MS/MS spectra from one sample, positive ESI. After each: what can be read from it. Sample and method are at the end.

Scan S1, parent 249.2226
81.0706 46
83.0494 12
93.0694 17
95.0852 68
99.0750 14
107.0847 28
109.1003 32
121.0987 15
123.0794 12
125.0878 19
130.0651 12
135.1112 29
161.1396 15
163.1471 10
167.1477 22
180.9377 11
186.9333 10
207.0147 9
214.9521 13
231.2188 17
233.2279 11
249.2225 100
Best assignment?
Ion formula probably C17H29O+. RT 261 s.

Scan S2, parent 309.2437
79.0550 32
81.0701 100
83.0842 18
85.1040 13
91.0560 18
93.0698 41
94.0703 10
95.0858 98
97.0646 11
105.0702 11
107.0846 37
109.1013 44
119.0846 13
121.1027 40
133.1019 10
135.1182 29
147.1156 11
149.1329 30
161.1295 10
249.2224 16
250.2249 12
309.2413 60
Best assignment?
Mass differences fit C2H4O2 to 249.2224. Tentative formulas, best first: C19H33O3+ 0.61. Under C19H33O3+: assigned ions: 249.2224 C17H29O+, 149.1329 C11H17+, 135.1182 C10H15+, 133.1019 C10H13+, 109.1013 C8H13+, 105.0702 C8H9+, 97.0646 C6H9O+, 95.0858 C7H11+, 93.0698 C7H9+, 81.0701 C6H9+, 79.0550 C6H7+. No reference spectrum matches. RT 262 s.

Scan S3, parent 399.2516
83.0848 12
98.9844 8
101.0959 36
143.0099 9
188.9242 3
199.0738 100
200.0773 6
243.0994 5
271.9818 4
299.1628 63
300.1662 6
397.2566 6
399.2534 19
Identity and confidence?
Likely Tri(butoxyethyl)phosphate, CCCCOCCOP(=O)(OCCOCCCC)OCCOCCCC or a close isomer (C18H39O7P, [M+H]+). Likely class: Organic phosphoric acids and derivatives. (p = 0.87). RT 262 s.
Possible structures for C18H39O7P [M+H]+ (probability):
- Tri(butoxyethyl)phosphate, CCCCOCCOP(=O)(OCCOCCCC)OCCOCCCC: 44%
- not listed: 56%
Assigned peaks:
- 83.0848: C6H11+
- 98.9844: H4O4P+
- 101.0959: C6H13O+
- 143.0099: C2H8O5P+
- 199.0738: C6H16O5P+
- 243.0994: C8H20O6P+
- 299.1628: C12H28O6P+
- 399.2534: C18H40O7P+ (precursor)

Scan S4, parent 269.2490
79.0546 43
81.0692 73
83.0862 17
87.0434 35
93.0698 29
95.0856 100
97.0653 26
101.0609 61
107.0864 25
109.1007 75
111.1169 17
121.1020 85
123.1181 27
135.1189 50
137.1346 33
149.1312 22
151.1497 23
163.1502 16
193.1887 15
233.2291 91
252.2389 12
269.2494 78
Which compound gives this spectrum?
Ion formula probably C17H33O2+. A better scan would help confirm this. (p = 0.78). RT 264 s.
Assigned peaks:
- 79.0546: C6H7+
- 81.0692: C6H9+
- 83.0862: C6H11+
- 87.0434: C4H7O2+
- 93.0698: C7H9+
- 95.0856: C7H11+
- 97.0653: C6H9O+
- 101.0609: C5H9O2+
- 107.0864: C8H11+
- 109.1007: C8H13+
- 111.1169: C8H15+
- 121.1020: C9H13+
- 123.1181: C9H15+
- 269.2494: C17H33O2+ (precursor)

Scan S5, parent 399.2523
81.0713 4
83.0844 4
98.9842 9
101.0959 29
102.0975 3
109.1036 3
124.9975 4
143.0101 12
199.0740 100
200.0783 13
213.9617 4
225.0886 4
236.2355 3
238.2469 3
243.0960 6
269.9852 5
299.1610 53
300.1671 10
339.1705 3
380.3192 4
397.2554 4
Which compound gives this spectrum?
[M+H]+ of C18H39O7P; best candidate, uncertain: Tri(butoxyethyl)phosphate, CCCCOCCOP(=O)(OCCOCCCC)OCCOCCCC. Likely class: Organic phosphoric acids and derivatives. A better scan would help confirm this. (p = 0.54). RT 264 s.
Possible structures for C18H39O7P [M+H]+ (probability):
- Tri(butoxyethyl)phosphate, CCCCOCCOP(=O)(OCCOCCCC)OCCOCCCC: 61%
- tris[1-(2-methylpropoxy)ethyl] phosphate, CC(C)COC(C)OP(=O)(OC(C)OCC(C)C)OC(C)OCC(C)C: 9%
- not listed: 30%
Assigned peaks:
- 98.9842: H4O4P+
- 101.0959: C6H13O+
- 143.0101: C2H8O5P+
- 199.0740: C6H16O5P+
- 225.0886: C8H18O5P+

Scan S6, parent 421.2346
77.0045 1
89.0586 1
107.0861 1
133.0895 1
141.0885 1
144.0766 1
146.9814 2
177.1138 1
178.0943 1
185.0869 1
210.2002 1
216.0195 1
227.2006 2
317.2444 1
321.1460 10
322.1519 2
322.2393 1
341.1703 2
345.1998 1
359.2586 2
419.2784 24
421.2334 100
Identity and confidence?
Ion formula probably C18H39NaO7P+. RT 264 s.

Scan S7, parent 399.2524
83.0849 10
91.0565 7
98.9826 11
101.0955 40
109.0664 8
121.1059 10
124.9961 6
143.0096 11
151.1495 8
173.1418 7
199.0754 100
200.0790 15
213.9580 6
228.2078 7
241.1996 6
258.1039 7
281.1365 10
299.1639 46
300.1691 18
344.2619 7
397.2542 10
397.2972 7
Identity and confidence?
Ion formula probably C18H40O7P+. RT 265 s.

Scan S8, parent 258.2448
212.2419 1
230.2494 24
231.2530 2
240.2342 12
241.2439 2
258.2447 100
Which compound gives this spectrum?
Mass differences fit H2O to 240.2342, CO to 230.2494. No confident formula. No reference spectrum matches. RT 265 s.

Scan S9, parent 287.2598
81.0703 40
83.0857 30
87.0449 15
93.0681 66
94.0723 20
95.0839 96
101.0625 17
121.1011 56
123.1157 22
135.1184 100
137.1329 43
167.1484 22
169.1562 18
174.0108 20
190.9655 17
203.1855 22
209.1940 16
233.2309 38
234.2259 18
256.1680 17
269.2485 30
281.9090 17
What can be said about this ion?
Ion formula probably C17H35O3+. Another ion of the same compound would help confirm this. Much of the strong signal is not assigned to this ion. RT 265 s.

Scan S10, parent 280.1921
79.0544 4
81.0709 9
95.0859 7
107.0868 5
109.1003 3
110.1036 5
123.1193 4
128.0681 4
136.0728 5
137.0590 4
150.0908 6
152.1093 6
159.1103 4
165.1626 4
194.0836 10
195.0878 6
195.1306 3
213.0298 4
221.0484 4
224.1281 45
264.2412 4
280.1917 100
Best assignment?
C16H26NO3+; most likely C16H25NO3 as [M+H]+. No structure assigned. (p = 0.75). RT 267 s.
Assigned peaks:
- 79.0544: C6H7+
- 81.0709: C6H9+
- 95.0859: C7H11+
- 107.0868: C8H11+
- 150.0908: C9H12NO+
- 224.1281: C12H18NO3+ (C4H8 lost)
- 280.1917: C16H26NO3+ (precursor)

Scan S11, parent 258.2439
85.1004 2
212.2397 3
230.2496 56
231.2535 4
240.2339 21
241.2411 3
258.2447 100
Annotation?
Mass differences fit H2O to 240.2339, CO to 230.2496. No confident formula. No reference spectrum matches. RT 267 s.

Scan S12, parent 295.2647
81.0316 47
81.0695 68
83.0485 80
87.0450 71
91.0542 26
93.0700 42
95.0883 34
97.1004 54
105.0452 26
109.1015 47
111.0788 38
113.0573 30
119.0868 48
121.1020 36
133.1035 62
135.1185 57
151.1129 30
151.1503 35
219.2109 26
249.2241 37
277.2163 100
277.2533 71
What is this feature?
Mass differences fit H2O to 277.2533. Fragments with one fitting formula: 121.1020 C9H13+, 109.1015 C8H13+, 93.0700 C7H9+, 91.0542 C7H7+, 87.0450 C4H7O2+, 81.0695 C6H9+. Often a marker: 91.0542 (benzyl or tropylium); isomers are possible. No confident formula. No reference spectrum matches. RT 286 s.

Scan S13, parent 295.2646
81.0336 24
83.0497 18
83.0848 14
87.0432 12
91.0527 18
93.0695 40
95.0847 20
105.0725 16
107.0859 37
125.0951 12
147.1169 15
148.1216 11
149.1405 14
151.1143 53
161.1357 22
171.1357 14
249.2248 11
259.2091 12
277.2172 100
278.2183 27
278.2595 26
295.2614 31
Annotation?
Ion formula probably C19H35O2+. Much of the strong signal is not assigned to this ion. RT 287 s.

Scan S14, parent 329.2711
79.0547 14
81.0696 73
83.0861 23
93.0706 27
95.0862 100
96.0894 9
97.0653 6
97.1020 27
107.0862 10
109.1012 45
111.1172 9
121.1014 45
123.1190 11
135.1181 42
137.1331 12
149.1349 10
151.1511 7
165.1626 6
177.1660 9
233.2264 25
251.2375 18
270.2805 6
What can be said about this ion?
[M+H]+ of C19H36O4; a weak lead is Avocadene 1-acetate, C=CCCCCCCCCCCCC(O)CC(O)COC(C)=O or something close to it. Likely class: Fatty Acyls. (p = 0.66). RT 289 s.
Possible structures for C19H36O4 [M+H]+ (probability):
- Avocadene 1-acetate, C=CCCCCCCCCCCCC(O)CC(O)COC(C)=O: 66%
- [(3R,5R)-1,3-dihydroxyheptadec-16-en-5-yl] acetate, C=CCCCCCCCCCCC(CC(O)CCO)OC(C)=O: 7%
- 3,5-dihydroxyheptadec-16-enyl acetate, C=CCCCCCCCCCCC(O)CC(O)CCOC(C)=O: 5%
- 1,5-dihydroxyheptadec-16-en-3-yl acetate, C=CCCCCCCCCCCC(O)CC(CCO)OC(C)=O: 4%
- not listed: 18%
Assigned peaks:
- 79.0547: C6H7+
- 81.0696: C6H9+
- 83.0861: C6H11+
- 93.0706: C7H9+
- 95.0862: C7H11+
- 97.0653: C6H9O+
- 97.1020: C7H13+
- 107.0862: C8H11+
- 109.1012: C8H13+
- 111.1172: C8H15+
- 121.1014: C9H13+
- 135.1181: C10H15+
- 137.1331: C10H17+
- 233.2264: C17H29+ (C2H8O4 lost)
- 251.2375: C17H31O+ (C2H6O3 lost)

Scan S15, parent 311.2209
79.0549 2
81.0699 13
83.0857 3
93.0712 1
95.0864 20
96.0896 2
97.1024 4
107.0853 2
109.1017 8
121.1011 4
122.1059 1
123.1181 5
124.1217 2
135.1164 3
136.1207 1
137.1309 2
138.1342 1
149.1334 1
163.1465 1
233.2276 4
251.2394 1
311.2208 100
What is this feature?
[M+Na]+ of C16H32O4; a weak lead is Diethylene glycol monolaurate, CCCCCCCCCCCC(=O)OCCOCCO or something close to it. Likely class: Fatty Acyls. Another ion of the same compound would help confirm this. (p = 0.68). RT 290 s.
Assigned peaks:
- 79.0549: C6H7+
- 81.0699: C6H9+
- 83.0857: C6H11+
- 95.0864: C7H11+
- 97.1024: C7H13+
- 107.0853: C8H11+
- 109.1017: C8H13+
- 121.1011: C9H13+
- 123.1181: C9H15+
- 135.1164: C10H15+
- 149.1334: C11H17+
- 311.2208: C16H32NaO4+ (precursor)

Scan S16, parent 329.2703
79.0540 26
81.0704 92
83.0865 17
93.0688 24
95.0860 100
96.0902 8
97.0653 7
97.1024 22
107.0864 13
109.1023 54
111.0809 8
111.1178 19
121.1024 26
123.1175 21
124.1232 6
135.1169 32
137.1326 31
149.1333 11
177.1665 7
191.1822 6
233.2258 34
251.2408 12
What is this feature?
[M+H]+ of C19H36O4; a weak lead is Avocadene 1-acetate, C=CCCCCCCCCCCCC(O)CC(O)COC(C)=O or something close to it. Likely class: Fatty Acyls. (p = 0.66). RT 290 s.
Possible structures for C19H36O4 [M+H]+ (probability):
- Avocadene 1-acetate, C=CCCCCCCCCCCCC(O)CC(O)COC(C)=O: 66%
- [(3R,5R)-1,3-dihydroxyheptadec-16-en-5-yl] acetate, C=CCCCCCCCCCCC(CC(O)CCO)OC(C)=O: 7%
- 3,5-dihydroxyheptadec-16-enyl acetate, C=CCCCCCCCCCCC(O)CC(O)CCOC(C)=O: 5%
- 1,5-dihydroxyheptadec-16-en-3-yl acetate, C=CCCCCCCCCCCC(O)CC(CCO)OC(C)=O: 4%
- not listed: 18%
Assigned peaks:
- 79.0540: C6H7+
- 81.0704: C6H9+
- 83.0865: C6H11+
- 95.0860: C7H11+
- 97.0653: C6H9O+
- 97.1024: C7H13+
- 107.0864: C8H11+
- 109.1023: C8H13+
- 111.0809: C7H11O+
- 111.1178: C8H15+
- 121.1024: C9H13+
- 123.1175: C9H15+
- 135.1169: C10H15+
- 137.1326: C10H17+
- 149.1333: C11H17+

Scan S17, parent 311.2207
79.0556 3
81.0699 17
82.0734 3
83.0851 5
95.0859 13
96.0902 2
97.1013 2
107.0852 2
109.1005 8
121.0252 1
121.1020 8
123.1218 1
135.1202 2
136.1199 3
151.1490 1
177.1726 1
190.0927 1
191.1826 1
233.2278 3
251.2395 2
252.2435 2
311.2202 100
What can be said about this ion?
[M+Na]+ of C16H32O4; a weak lead is Diethylene glycol monolaurate, CCCCCCCCCCCC(=O)OCCOCCO or something close to it. Likely class: Fatty Acyls. Another ion of the same compound would help confirm this. (p = 0.70). RT 291 s.
Assigned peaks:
- 81.0699: C6H9+
- 83.0851: C6H11+
- 95.0859: C7H11+
- 97.1013: C7H13+
- 107.0852: C8H11+
- 109.1005: C8H13+
- 121.1020: C9H13+
- 151.1490: C11H19+
- 311.2202: C16H32NaO4+ (precursor)

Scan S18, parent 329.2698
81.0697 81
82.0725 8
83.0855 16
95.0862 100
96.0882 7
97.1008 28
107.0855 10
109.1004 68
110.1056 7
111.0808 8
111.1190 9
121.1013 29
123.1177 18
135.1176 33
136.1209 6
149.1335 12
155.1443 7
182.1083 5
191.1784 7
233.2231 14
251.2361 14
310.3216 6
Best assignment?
[M+H]+ of C19H36O4; a weak lead is Avocadene 1-acetate, C=CCCCCCCCCCCCC(O)CC(O)COC(C)=O or something close to it. Likely class: Fatty Acyls. (p = 0.65). RT 291 s.
Possible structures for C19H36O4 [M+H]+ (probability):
- Avocadene 1-acetate, C=CCCCCCCCCCCCC(O)CC(O)COC(C)=O: 65%
- [(3R,5R)-1,3-dihydroxyheptadec-16-en-5-yl] acetate, C=CCCCCCCCCCCC(CC(O)CCO)OC(C)=O: 7%
- 3,5-dihydroxyheptadec-16-enyl acetate, C=CCCCCCCCCCCC(O)CC(O)CCOC(C)=O: 5%
- 1,5-dihydroxyheptadec-16-en-3-yl acetate, C=CCCCCCCCCCCC(O)CC(CCO)OC(C)=O: 4%
- not listed: 19%
Assigned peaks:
- 81.0697: C6H9+
- 83.0855: C6H11+
- 95.0862: C7H11+
- 97.1008: C7H13+
- 107.0855: C8H11+
- 111.0808: C7H11O+
- 121.1013: C9H13+
- 123.1177: C9H15+
- 135.1176: C10H15+
- 149.1335: C11H17+
- 155.1443: C10H19O+

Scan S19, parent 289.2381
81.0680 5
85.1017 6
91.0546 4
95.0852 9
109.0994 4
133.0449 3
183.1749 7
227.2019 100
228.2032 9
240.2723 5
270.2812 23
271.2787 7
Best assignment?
Ion formula probably C16H33O4+. Another ion of the same compound would help confirm this. (p = 0.52). RT 292 s.
Assigned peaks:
- 85.1017: C6H13+
- 91.0546: C7H7+
- 95.0852: C7H11+
- 183.1749: C12H23O+
- 227.2019: C14H27O2+ (C2H6O2 lost)

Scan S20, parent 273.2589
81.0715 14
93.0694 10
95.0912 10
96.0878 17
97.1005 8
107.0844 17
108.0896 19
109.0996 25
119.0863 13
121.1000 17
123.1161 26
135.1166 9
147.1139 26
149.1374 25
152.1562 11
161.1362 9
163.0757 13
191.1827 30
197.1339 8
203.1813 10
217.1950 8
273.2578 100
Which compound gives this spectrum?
Ion formula C20H33+; adduct and structure open. RT 296 s.

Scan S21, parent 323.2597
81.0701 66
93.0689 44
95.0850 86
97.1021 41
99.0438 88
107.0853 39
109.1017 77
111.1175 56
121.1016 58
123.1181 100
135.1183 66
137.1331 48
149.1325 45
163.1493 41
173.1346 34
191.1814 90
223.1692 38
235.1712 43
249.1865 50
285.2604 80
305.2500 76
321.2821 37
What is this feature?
C20H35O3+; most likely C20H34O3 as [M+H]+. No structure assigned. (p = 0.80). RT 298 s.
Assigned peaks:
- 81.0701: C6H9+
- 95.0850: C7H11+
- 97.1021: C7H13+
- 99.0438: C5H7O2+
- 107.0853: C8H11+
- 109.1017: C8H13+
- 111.1175: C8H15+
- 121.1016: C9H13+
- 123.1181: C9H15+
- 137.1331: C10H17+
- 149.1325: C11H17+
- 163.1493: C12H19+
- 223.1692: C14H23O2+
- 249.1865: C16H25O2+ (C4H10O lost)

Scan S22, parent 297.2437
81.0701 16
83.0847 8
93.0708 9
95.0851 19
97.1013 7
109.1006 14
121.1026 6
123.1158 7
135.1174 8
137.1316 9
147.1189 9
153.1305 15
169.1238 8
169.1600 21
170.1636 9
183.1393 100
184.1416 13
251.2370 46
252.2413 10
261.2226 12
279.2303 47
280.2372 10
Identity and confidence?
C18H33O3+; most likely C18H32O3 as [M+H]+. No structure assigned. (p = 0.82). RT 298 s.
Assigned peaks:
- 81.0701: C6H9+
- 93.0708: C7H9+
- 95.0851: C7H11+
- 97.1013: C7H13+
- 109.1006: C8H13+
- 135.1174: C10H15+
- 169.1600: C11H21O+
- 183.1393: C11H19O2+
- 251.2370: C17H31O+ (CH2O2 lost)
- 261.2226: C18H29O+ (2 H2O lost)

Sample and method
Organism: Homo sapiens
Mass spectrometer: maXis
Preparation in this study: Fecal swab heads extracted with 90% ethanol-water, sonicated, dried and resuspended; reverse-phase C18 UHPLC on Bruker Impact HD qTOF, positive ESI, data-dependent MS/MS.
Sample: material: feces (swab extract); extract: 90% ethanol-water
Project: AMG Veg 500 09222016
MassIVE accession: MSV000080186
